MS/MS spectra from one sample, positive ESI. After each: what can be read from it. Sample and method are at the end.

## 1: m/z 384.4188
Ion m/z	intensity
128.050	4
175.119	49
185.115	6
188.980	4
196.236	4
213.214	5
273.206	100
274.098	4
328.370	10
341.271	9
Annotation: The ion is C25H54NO+. A better scan would help confirm this. Some main peaks are unassigned, so the spectrum may be mixed. tR 64.9 min.

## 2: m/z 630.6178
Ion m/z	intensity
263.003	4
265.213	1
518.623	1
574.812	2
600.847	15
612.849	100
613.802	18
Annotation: Likely inorganic or metal-containing ion. tR 64.9 min.

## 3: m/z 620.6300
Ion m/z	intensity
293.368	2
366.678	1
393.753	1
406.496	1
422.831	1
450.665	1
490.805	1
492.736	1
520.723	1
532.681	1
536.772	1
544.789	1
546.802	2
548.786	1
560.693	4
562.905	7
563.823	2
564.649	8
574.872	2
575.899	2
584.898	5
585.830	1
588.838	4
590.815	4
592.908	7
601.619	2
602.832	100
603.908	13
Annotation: Likely inorganic or metal-containing ion. tR 64.7 min.

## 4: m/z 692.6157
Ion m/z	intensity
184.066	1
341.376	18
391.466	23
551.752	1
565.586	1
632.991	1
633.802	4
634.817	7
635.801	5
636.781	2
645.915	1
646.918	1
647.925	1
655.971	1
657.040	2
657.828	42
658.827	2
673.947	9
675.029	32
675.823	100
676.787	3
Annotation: Likely inorganic or metal-containing ion. tR 64.8 min.

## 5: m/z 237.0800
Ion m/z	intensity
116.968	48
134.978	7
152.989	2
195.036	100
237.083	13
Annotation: Likely calcium adduct ion: CaC8H21O3S+. tR 64.8 min.

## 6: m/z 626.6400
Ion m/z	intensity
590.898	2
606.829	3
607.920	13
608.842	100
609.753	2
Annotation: Likely inorganic or metal-containing ion. tR 65.0 min.

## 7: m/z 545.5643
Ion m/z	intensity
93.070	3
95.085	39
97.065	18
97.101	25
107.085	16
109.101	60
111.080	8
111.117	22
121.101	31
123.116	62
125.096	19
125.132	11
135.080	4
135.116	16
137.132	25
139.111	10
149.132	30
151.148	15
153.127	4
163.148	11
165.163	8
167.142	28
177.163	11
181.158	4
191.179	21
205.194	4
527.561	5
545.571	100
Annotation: Tentative formulas, best first: C38H73O+ 0.79. Assuming C38H73O+: assigned ions: 205.194 C15H25+, 191.179 C14H23+, 181.158 C12H21O+, 177.163 C13H21+, 167.142 C11H19O+, 165.163 C12H21+, 163.148 C12H19+, 153.127 C10H17O+, 151.148 C11H19+, 149.132 C11H17+, 139.111 C9H15O+, 137.132 C10H17+, 135.116 C10H15+, 125.132 C9H17+, 125.096 C8H13O+, 123.116 C9H15+, 121.101 C9H13+, 111.117 C8H15+, 111.080 C7H11O+, 109.101 C8H13+, 107.085 C8H11+, 97.101 C7H13+, 97.065 C6H9O+, 95.085 C7H11+, 93.070 C7H9+. tR 64.8 min.

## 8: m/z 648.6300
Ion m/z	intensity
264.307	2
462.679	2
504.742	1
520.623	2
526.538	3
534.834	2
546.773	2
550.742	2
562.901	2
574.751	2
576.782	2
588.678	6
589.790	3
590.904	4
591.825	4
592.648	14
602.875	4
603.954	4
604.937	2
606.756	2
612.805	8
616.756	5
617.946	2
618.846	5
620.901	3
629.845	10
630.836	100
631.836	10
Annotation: Likely inorganic or metal-containing ion. tR 64.8 min.

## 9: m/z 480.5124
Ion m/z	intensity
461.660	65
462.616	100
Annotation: Tentative composition C32H66NO+. A better scan would help confirm this. tR 64.8 min.

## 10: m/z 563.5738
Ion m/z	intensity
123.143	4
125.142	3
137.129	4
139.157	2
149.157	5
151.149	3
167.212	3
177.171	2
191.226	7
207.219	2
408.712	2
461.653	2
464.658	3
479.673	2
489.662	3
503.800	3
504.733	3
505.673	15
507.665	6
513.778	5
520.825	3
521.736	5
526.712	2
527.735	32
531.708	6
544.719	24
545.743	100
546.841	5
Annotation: Likely inorganic or metal-containing ion. tR 64.7 min.

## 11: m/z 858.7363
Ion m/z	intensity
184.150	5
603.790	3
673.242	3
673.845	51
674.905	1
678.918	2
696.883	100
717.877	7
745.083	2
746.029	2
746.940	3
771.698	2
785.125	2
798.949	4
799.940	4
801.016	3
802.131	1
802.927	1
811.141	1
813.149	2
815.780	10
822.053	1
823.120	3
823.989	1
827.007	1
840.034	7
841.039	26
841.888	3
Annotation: Tentative composition C50H100NO9+. Some main peaks are unassigned, so the spectrum may be mixed. tR 64.7 min.

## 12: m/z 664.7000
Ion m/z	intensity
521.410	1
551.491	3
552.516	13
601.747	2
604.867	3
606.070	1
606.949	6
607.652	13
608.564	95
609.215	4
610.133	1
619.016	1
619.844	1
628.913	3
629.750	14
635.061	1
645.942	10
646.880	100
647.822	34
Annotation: Likely inorganic or metal-containing ion. tR 64.7 min.

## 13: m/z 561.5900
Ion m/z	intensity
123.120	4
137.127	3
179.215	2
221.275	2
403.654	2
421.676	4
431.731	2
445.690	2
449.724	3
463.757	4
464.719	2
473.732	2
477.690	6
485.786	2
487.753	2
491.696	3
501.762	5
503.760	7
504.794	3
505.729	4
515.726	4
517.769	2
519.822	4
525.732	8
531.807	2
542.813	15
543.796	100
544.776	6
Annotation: Likely inorganic or metal-containing ion. tR 64.8 min.

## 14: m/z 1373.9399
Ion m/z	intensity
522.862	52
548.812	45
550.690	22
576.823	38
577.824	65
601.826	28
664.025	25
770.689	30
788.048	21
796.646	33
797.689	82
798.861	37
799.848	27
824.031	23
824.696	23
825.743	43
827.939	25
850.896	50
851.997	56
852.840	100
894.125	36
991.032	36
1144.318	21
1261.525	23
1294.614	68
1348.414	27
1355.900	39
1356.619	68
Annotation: Tentative composition C75H139O17P2+. This ion alone may not settle the call. Some main peaks are unassigned, so the spectrum may be mixed. tR 64.9 min.

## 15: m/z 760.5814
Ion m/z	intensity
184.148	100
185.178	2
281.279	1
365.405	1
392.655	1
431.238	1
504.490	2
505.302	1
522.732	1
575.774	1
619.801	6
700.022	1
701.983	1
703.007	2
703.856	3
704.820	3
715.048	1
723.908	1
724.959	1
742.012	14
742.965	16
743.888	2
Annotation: Tentative composition C42H83NO8P+. Some main peaks are unassigned, so the spectrum may be mixed. tR 64.9 min.

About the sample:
Species: Homo sapiens
Instrument: LTQ Orbitrap Velos
Study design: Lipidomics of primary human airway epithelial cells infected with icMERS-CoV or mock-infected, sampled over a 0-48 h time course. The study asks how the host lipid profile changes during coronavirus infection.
Material: primary human airway epithelial cells
Time: 12 h
Method: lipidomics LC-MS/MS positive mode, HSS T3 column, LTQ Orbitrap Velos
Treatment: mock infection
Data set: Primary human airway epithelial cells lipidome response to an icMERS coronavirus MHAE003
